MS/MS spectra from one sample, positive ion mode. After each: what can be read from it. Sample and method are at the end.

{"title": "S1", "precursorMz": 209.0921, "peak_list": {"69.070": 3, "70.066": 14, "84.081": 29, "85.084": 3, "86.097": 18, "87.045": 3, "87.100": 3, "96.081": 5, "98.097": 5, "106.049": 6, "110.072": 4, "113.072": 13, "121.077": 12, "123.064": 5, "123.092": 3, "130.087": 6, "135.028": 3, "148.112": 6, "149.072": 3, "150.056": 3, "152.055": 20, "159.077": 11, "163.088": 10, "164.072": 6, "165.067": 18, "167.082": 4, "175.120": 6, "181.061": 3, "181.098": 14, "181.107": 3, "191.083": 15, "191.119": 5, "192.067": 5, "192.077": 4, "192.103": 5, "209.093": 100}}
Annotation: Ion C10H13N2O3+, likely [M+H]+ of C10H12N2O3; structure open. Confidence 0.81. Collision energy 30.
Fragment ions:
- 69.070: C5H9+
- 70.066: C4H8N+
- 84.081: C5H10N+
- 87.045: C4H7O2+
- 96.081: C6H10N+
- 113.072: C5H9N2O+ (loss of C5H4O2)
- 121.077: C7H9N2+ (loss of C3H4O3)
- 123.092: C7H11N2+ (loss of C3H2O3)
- 149.072: C8H9N2O+ (loss of C2H4O2)
- 150.056: C8H8NO2+ (loss of C2H5NO)
- 159.077: C6H11N2O3+ (loss of C4H2)
- 163.088: C9H11N2O+ (loss of CH2O2)
- 164.072: C9H10NO2+ (loss of CH3NO)
- 165.067: C8H9N2O2+ (loss of C2H4O)
- 167.082: C8H11N2O2+ (loss of C2H2O)
- 181.061: C8H9N2O3+ (loss of C2H4)
- 181.098: C9H13N2O2+ (loss of CO)
- 191.083: C10H11N2O2+ (loss of H2O)
- 192.067: C10H10NO3+ (loss of NH3)
- 209.093: precursor

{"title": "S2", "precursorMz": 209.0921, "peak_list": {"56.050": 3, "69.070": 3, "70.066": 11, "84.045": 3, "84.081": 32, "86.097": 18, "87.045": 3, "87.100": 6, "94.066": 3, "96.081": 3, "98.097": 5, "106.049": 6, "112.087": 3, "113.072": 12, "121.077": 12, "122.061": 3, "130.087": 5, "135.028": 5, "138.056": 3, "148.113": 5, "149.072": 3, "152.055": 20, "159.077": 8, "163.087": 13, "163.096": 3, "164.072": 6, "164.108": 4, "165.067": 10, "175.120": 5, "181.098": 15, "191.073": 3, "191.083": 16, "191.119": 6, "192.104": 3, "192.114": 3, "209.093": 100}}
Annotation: Ion C10H13N2O3+, likely [M+H]+ of C10H12N2O3; structure open. Confidence 0.81. Collision energy 30.
Fragment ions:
- 56.050: C3H6N+
- 69.070: C5H9+
- 70.066: C4H8N+
- 84.045: C4H6NO+
- 84.081: C5H10N+
- 87.045: C4H7O2+
- 94.066: C6H8N+
- 96.081: C6H10N+
- 113.072: C5H9N2O+ (loss of C5H4O2)
- 121.077: C7H9N2+ (loss of C3H4O3)
- 122.061: C7H8NO+ (loss of C3H5NO2)
- 138.056: C7H8NO2+ (loss of C3H5NO)
- 149.072: C8H9N2O+ (loss of C2H4O2)
- 159.077: C6H11N2O3+ (loss of C4H2)
- 163.087: C9H11N2O+ (loss of CH2O2)
- 164.072: C9H10NO2+ (loss of CH3NO)
- 165.067: C8H9N2O2+ (loss of C2H4O)
- 181.098: C9H13N2O2+ (loss of CO)
- 191.083: C10H11N2O2+ (loss of H2O)
- 209.093: precursor

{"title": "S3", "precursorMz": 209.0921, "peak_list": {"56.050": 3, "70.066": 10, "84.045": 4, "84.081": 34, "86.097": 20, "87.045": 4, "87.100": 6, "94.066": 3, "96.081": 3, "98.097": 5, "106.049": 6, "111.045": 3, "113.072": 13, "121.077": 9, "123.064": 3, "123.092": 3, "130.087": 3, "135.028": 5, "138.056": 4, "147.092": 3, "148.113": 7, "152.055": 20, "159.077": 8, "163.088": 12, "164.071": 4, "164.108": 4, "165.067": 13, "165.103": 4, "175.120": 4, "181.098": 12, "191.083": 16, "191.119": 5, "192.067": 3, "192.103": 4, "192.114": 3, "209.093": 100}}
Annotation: Ion C10H13N2O3+, likely [M+H]+ of C10H12N2O3; structure open. Confidence 0.82. Collision energy 30.
Fragment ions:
- 56.050: C3H6N+
- 70.066: C4H8N+
- 84.045: C4H6NO+
- 84.081: C5H10N+
- 87.045: C4H7O2+
- 94.066: C6H8N+
- 96.081: C6H10N+
- 111.045: C6H7O2+ (loss of C4H6N2O)
- 113.072: C5H9N2O+ (loss of C5H4O2)
- 121.077: C7H9N2+ (loss of C3H4O3)
- 123.092: C7H11N2+ (loss of C3H2O3)
- 138.056: C7H8NO2+ (loss of C3H5NO)
- 147.092: C9H11N2+ (loss of CH2O3)
- 159.077: C6H11N2O3+ (loss of C4H2)
- 163.088: C9H11N2O+ (loss of CH2O2)
- 164.071: C9H10NO2+ (loss of CH3NO)
- 165.067: C8H9N2O2+ (loss of C2H4O)
- 165.103: C9H13N2O+ (loss of CO2)
- 181.098: C9H13N2O2+ (loss of CO)
- 191.083: C10H11N2O2+ (loss of H2O)
- 192.067: C10H10NO3+ (loss of NH3)
- 209.093: precursor

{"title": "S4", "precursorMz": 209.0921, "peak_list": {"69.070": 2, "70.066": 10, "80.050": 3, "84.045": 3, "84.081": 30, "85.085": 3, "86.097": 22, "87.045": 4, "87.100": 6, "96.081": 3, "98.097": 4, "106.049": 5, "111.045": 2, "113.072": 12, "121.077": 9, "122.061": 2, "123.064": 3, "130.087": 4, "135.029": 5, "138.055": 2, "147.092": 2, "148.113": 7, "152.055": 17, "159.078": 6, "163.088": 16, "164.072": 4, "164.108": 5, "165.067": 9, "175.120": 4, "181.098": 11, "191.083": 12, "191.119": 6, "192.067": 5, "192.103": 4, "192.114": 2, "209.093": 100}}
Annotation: Ion C10H13N2O3+, likely [M+H]+ of C10H12N2O3; structure open. Confidence 0.82. Collision energy 30.
Fragment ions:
- 69.070: C5H9+
- 70.066: C4H8N+
- 80.050: C5H6N+
- 84.045: C4H6NO+
- 84.081: C5H10N+
- 87.045: C4H7O2+
- 96.081: C6H10N+
- 111.045: C6H7O2+ (loss of C4H6N2O)
- 113.072: C5H9N2O+ (loss of C5H4O2)
- 121.077: C7H9N2+ (loss of C3H4O3)
- 122.061: C7H8NO+ (loss of C3H5NO2)
- 138.055: C7H8NO2+ (loss of C3H5NO)
- 147.092: C9H11N2+ (loss of CH2O3)
- 159.078: C6H11N2O3+ (loss of C4H2)
- 163.088: C9H11N2O+ (loss of CH2O2)
- 164.072: C9H10NO2+ (loss of CH3NO)
- 165.067: C8H9N2O2+ (loss of C2H4O)
- 181.098: C9H13N2O2+ (loss of CO)
- 191.083: C10H11N2O2+ (loss of H2O)
- 192.067: C10H10NO3+ (loss of NH3)
- 209.093: precursor

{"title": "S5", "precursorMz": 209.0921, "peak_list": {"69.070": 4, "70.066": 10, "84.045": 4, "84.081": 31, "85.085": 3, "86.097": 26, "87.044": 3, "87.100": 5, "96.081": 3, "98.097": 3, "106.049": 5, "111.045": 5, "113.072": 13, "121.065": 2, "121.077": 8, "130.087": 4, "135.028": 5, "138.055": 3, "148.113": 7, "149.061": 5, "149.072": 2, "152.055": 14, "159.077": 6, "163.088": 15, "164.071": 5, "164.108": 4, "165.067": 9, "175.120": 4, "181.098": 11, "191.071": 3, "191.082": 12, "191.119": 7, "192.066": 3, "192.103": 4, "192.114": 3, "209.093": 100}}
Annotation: Ion C10H13N2O3+, likely [M+H]+ of C10H12N2O3; structure open. Confidence 0.81. Collision energy 30.
Fragment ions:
- 69.070: C5H9+
- 70.066: C4H8N+
- 84.045: C4H6NO+
- 84.081: C5H10N+
- 87.044: C4H7O2+
- 96.081: C6H10N+
- 111.045: C6H7O2+ (loss of C4H6N2O)
- 113.072: C5H9N2O+ (loss of C5H4O2)
- 121.065: C8H9O+ (loss of C2H4N2O2)
- 121.077: C7H9N2+ (loss of C3H4O3)
- 138.055: C7H8NO2+ (loss of C3H5NO)
- 149.061: C9H9O2+ (loss of CH4N2O)
- 149.072: C8H9N2O+ (loss of C2H4O2)
- 159.077: C6H11N2O3+ (loss of C4H2)
- 163.088: C9H11N2O+ (loss of CH2O2)
- 164.071: C9H10NO2+ (loss of CH3NO)
- 165.067: C8H9N2O2+ (loss of C2H4O)
- 181.098: C9H13N2O2+ (loss of CO)
- 191.082: C10H11N2O2+ (loss of H2O)
- 192.066: C10H10NO3+ (loss of NH3)
- 209.093: precursor

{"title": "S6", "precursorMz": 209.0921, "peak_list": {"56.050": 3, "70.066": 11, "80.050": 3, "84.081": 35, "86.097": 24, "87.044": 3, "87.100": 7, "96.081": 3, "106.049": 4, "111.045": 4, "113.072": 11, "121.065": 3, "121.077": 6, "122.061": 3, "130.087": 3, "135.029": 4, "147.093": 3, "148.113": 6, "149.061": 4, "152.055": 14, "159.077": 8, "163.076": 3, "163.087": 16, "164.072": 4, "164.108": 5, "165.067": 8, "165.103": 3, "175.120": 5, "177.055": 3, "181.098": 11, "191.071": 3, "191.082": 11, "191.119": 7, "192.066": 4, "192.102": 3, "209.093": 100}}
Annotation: Ion C10H13N2O3+, likely [M+H]+ of C10H12N2O3; structure open. Confidence 0.81. Collision energy 30.
Fragment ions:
- 56.050: C3H6N+
- 70.066: C4H8N+
- 80.050: C5H6N+
- 84.081: C5H10N+
- 87.044: C4H7O2+
- 96.081: C6H10N+
- 111.045: C6H7O2+ (loss of C4H6N2O)
- 113.072: C5H9N2O+ (loss of C5H4O2)
- 121.065: C8H9O+ (loss of C2H4N2O2)
- 121.077: C7H9N2+ (loss of C3H4O3)
- 122.061: C7H8NO+ (loss of C3H5NO2)
- 147.093: C9H11N2+ (loss of CH2O3)
- 149.061: C9H9O2+ (loss of CH4N2O)
- 159.077: C6H11N2O3+ (loss of C4H2)
- 163.087: C9H11N2O+ (loss of CH2O2)
- 164.072: C9H10NO2+ (loss of CH3NO)
- 165.067: C8H9N2O2+ (loss of C2H4O)
- 165.103: C9H13N2O+ (loss of CO2)
- 181.098: C9H13N2O2+ (loss of CO)
- 191.082: C10H11N2O2+ (loss of H2O)
- 192.066: C10H10NO3+ (loss of NH3)
- 209.093: precursor

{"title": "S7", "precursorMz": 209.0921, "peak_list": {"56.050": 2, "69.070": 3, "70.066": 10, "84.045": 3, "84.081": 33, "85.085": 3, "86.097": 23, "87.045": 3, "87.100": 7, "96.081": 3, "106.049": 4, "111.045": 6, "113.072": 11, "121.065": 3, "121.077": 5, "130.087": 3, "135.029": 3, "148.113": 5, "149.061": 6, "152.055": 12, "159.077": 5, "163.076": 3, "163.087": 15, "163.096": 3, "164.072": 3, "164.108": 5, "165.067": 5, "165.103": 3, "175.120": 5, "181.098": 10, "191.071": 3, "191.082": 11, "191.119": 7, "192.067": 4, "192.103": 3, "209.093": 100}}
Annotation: Ion C10H13N2O3+, likely [M+H]+ of C10H12N2O3; structure open. Confidence 0.81. Collision energy 30.
Fragment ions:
- 56.050: C3H6N+
- 69.070: C5H9+
- 70.066: C4H8N+
- 84.045: C4H6NO+
- 84.081: C5H10N+
- 87.045: C4H7O2+
- 96.081: C6H10N+
- 111.045: C6H7O2+ (loss of C4H6N2O)
- 113.072: C5H9N2O+ (loss of C5H4O2)
- 121.065: C8H9O+ (loss of C2H4N2O2)
- 121.077: C7H9N2+ (loss of C3H4O3)
- 149.061: C9H9O2+ (loss of CH4N2O)
- 159.077: C6H11N2O3+ (loss of C4H2)
- 163.087: C9H11N2O+ (loss of CH2O2)
- 164.072: C9H10NO2+ (loss of CH3NO)
- 165.067: C8H9N2O2+ (loss of C2H4O)
- 165.103: C9H13N2O+ (loss of CO2)
- 181.098: C9H13N2O2+ (loss of CO)
- 191.082: C10H11N2O2+ (loss of H2O)
- 192.067: C10H10NO3+ (loss of NH3)
- 209.093: precursor

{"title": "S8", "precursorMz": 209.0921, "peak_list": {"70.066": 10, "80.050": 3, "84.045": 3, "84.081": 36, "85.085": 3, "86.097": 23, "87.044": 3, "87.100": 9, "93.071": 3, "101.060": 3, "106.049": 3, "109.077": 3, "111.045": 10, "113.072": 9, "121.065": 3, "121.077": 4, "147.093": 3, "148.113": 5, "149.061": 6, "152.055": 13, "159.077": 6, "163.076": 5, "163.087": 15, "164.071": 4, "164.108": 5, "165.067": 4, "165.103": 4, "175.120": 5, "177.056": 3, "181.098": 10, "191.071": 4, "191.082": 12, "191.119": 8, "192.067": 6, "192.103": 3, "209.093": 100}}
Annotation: Ion C10H13N2O3+, likely [M+H]+ of C10H12N2O3; structure open. Confidence 0.81. Collision energy 30.
Fragment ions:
- 70.066: C4H8N+
- 80.050: C5H6N+
- 84.045: C4H6NO+
- 84.081: C5H10N+
- 87.044: C4H7O2+
- 93.071: C7H9+
- 101.060: C5H9O2+
- 109.077: C6H9N2+
- 111.045: C6H7O2+ (loss of C4H6N2O)
- 113.072: C5H9N2O+ (loss of C5H4O2)
- 121.065: C8H9O+ (loss of C2H4N2O2)
- 121.077: C7H9N2+ (loss of C3H4O3)
- 147.093: C9H11N2+ (loss of CH2O3)
- 149.061: C9H9O2+ (loss of CH4N2O)
- 159.077: C6H11N2O3+ (loss of C4H2)
- 163.087: C9H11N2O+ (loss of CH2O2)
- 164.071: C9H10NO2+ (loss of CH3NO)
- 165.067: C8H9N2O2+ (loss of C2H4O)
- 165.103: C9H13N2O+ (loss of CO2)
- 181.098: C9H13N2O2+ (loss of CO)
- 191.082: C10H11N2O2+ (loss of H2O)
- 192.067: C10H10NO3+ (loss of NH3)
- 209.093: precursor

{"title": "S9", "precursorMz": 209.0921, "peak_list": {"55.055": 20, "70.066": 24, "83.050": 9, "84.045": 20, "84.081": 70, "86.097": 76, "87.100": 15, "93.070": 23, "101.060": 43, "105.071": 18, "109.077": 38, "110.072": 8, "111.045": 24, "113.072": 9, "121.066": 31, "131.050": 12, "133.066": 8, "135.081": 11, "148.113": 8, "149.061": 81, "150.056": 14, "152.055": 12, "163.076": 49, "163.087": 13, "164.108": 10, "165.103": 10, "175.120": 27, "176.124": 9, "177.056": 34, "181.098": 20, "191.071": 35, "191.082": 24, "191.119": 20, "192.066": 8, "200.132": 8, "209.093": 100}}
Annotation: Tentative composition C10H13N2O3+. This scan alone may not settle the call. Confidence 0.86. Collision energy 30.
Fragment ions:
- 55.055: C4H7+
- 70.066: C4H8N+
- 83.050: C5H7O+
- 84.045: C4H6NO+
- 84.081: C5H10N+
- 93.070: C7H9+
- 101.060: C5H9O2+
- 105.071: C8H9+
- 109.077: C6H9N2+
- 111.045: C6H7O2+ (loss of C4H6N2O)
- 113.072: C5H9N2O+ (loss of C5H4O2)
- 121.066: C8H9O+ (loss of C2H4N2O2)
- 131.050: C9H7O+ (loss of CH6N2O2)
- 133.066: C9H9O+ (loss of CH4N2O2)
- 135.081: C9H11O+ (loss of CH2N2O2)
- 149.061: C9H9O2+ (loss of CH4N2O)
- 150.056: C8H8NO2+ (loss of C2H5NO)
- 163.087: C9H11N2O+ (loss of CH2O2)
- 165.103: C9H13N2O+ (loss of CO2)
- 181.098: C9H13N2O2+ (loss of CO)
- 191.082: C10H11N2O2+ (loss of H2O)
- 192.066: C10H10NO3+ (loss of NH3)
- 209.093: precursor

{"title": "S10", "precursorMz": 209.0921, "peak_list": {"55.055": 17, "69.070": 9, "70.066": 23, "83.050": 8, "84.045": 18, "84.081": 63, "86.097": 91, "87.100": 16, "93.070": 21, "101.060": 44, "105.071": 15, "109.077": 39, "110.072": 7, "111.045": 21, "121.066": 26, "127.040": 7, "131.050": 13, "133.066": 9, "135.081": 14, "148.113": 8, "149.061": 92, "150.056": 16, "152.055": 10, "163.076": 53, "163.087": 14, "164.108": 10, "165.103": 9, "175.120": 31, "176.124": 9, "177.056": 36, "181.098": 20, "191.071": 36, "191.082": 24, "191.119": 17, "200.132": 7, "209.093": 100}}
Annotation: Tentative composition C10H13N2O3+. This scan alone may not settle the call. Confidence 0.86. Collision energy 30.
Fragment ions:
- 55.055: C4H7+
- 69.070: C5H9+
- 70.066: C4H8N+
- 83.050: C5H7O+
- 84.045: C4H6NO+
- 84.081: C5H10N+
- 93.070: C7H9+
- 101.060: C5H9O2+
- 105.071: C8H9+
- 109.077: C6H9N2+
- 111.045: C6H7O2+ (loss of C4H6N2O)
- 121.066: C8H9O+ (loss of C2H4N2O2)
- 127.040: C6H7O3+ (loss of C4H6N2)
- 131.050: C9H7O+ (loss of CH6N2O2)
- 133.066: C9H9O+ (loss of CH4N2O2)
- 135.081: C9H11O+ (loss of CH2N2O2)
- 149.061: C9H9O2+ (loss of CH4N2O)
- 150.056: C8H8NO2+ (loss of C2H5NO)
- 163.087: C9H11N2O+ (loss of CH2O2)
- 165.103: C9H13N2O+ (loss of CO2)
- 181.098: C9H13N2O2+ (loss of CO)
- 191.082: C10H11N2O2+ (loss of H2O)
- 209.093: precursor

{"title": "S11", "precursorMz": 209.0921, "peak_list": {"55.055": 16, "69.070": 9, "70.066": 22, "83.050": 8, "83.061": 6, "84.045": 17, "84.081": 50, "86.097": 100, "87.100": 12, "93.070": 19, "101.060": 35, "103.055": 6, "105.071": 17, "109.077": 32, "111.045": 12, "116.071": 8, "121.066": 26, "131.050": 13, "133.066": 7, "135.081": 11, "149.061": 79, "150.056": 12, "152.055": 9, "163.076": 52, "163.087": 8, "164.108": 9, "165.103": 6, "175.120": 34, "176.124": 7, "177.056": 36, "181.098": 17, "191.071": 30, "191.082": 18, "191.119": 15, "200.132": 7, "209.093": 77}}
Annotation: Tentative composition C10H13N2O3+. This scan alone may not settle the call. Confidence 0.87. Collision energy 30.
Fragment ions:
- 55.055: C4H7+
- 69.070: C5H9+
- 70.066: C4H8N+
- 83.050: C5H7O+
- 83.061: C4H7N2+
- 84.045: C4H6NO+
- 84.081: C5H10N+
- 93.070: C7H9+
- 101.060: C5H9O2+
- 103.055: C8H7+
- 105.071: C8H9+
- 109.077: C6H9N2+
- 111.045: C6H7O2+ (loss of C4H6N2O)
- 116.071: C5H10NO2+ (loss of C5H3NO)
- 121.066: C8H9O+ (loss of C2H4N2O2)
- 131.050: C9H7O+ (loss of CH6N2O2)
- 133.066: C9H9O+ (loss of CH4N2O2)
- 135.081: C9H11O+ (loss of CH2N2O2)
- 149.061: C9H9O2+ (loss of CH4N2O)
- 150.056: C8H8NO2+ (loss of C2H5NO)
- 163.087: C9H11N2O+ (loss of CH2O2)
- 165.103: C9H13N2O+ (loss of CO2)
- 181.098: C9H13N2O2+ (loss of CO)
- 191.082: C10H11N2O2+ (loss of H2O)
- 209.093: precursor

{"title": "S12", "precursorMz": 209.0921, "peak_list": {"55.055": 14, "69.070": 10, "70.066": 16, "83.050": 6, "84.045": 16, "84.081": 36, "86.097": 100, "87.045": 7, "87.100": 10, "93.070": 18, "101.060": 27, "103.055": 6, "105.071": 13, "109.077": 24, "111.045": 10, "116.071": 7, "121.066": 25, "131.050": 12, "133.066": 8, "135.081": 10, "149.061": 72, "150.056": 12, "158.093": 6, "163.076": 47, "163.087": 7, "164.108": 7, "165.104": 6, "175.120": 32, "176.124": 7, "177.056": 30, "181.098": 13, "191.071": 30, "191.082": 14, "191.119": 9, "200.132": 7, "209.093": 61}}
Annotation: Tentative composition C10H13N2O3+. This scan alone may not settle the call. Confidence 0.86. Collision energy 30.
Fragment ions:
- 55.055: C4H7+
- 69.070: C5H9+
- 70.066: C4H8N+
- 83.050: C5H7O+
- 84.045: C4H6NO+
- 84.081: C5H10N+
- 87.045: C4H7O2+
- 93.070: C7H9+
- 101.060: C5H9O2+
- 103.055: C8H7+
- 105.071: C8H9+
- 109.077: C6H9N2+
- 111.045: C6H7O2+ (loss of C4H6N2O)
- 116.071: C5H10NO2+ (loss of C5H3NO)
- 121.066: C8H9O+ (loss of C2H4N2O2)
- 131.050: C9H7O+ (loss of CH6N2O2)
- 133.066: C9H9O+ (loss of CH4N2O2)
- 135.081: C9H11O+ (loss of CH2N2O2)
- 149.061: C9H9O2+ (loss of CH4N2O)
- 150.056: C8H8NO2+ (loss of C2H5NO)
- 163.087: C9H11N2O+ (loss of CH2O2)
- 165.104: C9H13N2O+ (loss of CO2)
- 181.098: C9H13N2O2+ (loss of CO)
- 191.082: C10H11N2O2+ (loss of H2O)
- 209.093: precursor

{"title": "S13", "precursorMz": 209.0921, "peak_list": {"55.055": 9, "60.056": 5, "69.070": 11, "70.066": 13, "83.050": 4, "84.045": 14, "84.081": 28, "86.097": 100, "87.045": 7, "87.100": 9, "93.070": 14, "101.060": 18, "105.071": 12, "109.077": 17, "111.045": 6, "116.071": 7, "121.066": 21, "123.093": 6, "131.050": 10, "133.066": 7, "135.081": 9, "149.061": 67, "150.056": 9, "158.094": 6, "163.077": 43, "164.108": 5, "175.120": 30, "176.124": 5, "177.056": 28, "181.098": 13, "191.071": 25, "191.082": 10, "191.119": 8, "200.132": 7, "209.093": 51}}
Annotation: Tentative composition C10H13N2O3+. This scan alone may not settle the call. Confidence 0.90. Collision energy 30.
Fragment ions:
- 55.055: C4H7+
- 69.070: C5H9+
- 70.066: C4H8N+
- 83.050: C5H7O+
- 84.045: C4H6NO+
- 84.081: C5H10N+
- 87.045: C4H7O2+
- 93.070: C7H9+
- 101.060: C5H9O2+
- 105.071: C8H9+
- 109.077: C6H9N2+
- 111.045: C6H7O2+ (loss of C4H6N2O)
- 116.071: C5H10NO2+ (loss of C5H3NO)
- 121.066: C8H9O+ (loss of C2H4N2O2)
- 123.093: C7H11N2+ (loss of C3H2O3)
- 131.050: C9H7O+ (loss of CH6N2O2)
- 133.066: C9H9O+ (loss of CH4N2O2)
- 135.081: C9H11O+ (loss of CH2N2O2)
- 149.061: C9H9O2+ (loss of CH4N2O)
- 150.056: C8H8NO2+ (loss of C2H5NO)
- 181.098: C9H13N2O2+ (loss of CO)
- 191.082: C10H11N2O2+ (loss of H2O)
- 209.093: precursor

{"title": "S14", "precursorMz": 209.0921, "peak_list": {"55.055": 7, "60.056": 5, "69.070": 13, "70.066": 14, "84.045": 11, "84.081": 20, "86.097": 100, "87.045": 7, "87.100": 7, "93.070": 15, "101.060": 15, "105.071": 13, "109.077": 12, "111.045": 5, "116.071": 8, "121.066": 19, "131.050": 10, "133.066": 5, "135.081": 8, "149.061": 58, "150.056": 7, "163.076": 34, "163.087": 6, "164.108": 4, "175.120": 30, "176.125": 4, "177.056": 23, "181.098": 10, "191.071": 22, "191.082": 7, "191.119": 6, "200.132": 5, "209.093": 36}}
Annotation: Tentative composition C10H13N2O3+. This scan alone may not settle the call. Collision energy 30.

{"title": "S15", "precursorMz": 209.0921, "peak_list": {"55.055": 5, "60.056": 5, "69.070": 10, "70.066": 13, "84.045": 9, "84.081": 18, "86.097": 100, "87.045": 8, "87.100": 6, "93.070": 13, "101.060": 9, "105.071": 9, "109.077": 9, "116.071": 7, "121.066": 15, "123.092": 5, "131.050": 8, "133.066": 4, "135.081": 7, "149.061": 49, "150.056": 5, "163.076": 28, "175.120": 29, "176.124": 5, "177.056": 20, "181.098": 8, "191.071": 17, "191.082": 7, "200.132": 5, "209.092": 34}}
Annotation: Tentative composition C10H13N2O3+. This scan alone may not settle the call. Collision energy 30.

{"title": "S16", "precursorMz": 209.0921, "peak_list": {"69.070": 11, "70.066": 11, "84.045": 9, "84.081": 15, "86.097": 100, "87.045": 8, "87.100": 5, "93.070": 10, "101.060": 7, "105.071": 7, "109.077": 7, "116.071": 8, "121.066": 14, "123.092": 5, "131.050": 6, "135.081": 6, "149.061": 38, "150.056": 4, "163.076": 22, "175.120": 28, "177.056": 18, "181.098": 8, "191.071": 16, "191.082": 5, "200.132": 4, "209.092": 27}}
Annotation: Tentative composition C10H13N2O3+. This scan alone may not settle the call. Collision energy 30.

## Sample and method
MS platform: Thermo Orbitrap Exploris 480
Preparation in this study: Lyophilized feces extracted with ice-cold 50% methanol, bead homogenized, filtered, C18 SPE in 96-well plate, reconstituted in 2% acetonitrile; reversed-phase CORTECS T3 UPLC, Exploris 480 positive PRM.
Clinical group: healthy control
Material: feces
Extract: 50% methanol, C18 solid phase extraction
This injection: sample source: Fecal sample; condition: Control
Project: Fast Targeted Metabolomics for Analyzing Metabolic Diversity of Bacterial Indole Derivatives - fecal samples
